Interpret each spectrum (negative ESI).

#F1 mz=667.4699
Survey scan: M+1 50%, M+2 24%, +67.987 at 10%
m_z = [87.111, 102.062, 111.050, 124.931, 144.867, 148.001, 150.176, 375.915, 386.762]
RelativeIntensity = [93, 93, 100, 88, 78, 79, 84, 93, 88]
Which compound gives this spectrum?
Tentative composition C38H68O7P-. Another ion of the same compound would help confirm this. Some main peaks are unassigned, so the spectrum may be mixed. tR 9.5 min. Collision energy 30.

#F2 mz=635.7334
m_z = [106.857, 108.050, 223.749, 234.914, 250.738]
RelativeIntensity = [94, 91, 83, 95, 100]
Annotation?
Likely inorganic or metal-containing ion. (p = 0.65). tR 10.4 min. Collision energy 30.

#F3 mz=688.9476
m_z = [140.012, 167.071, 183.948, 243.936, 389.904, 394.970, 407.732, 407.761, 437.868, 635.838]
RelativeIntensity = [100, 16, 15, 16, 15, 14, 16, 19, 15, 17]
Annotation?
Likely inorganic or metal-containing ion. (p = 0.65). tR 10.4 min. Collision energy 30.

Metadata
Organism or sample type: Helicoverpa armigera
Mass spectrometer: Thermo Fusion Tribrid Orbitrap
Time: early response (0.5-6 h)
Method: negative mode
Material: whole larvae
Treatment: artificial diet (control)
Medium: artificial diet
Sample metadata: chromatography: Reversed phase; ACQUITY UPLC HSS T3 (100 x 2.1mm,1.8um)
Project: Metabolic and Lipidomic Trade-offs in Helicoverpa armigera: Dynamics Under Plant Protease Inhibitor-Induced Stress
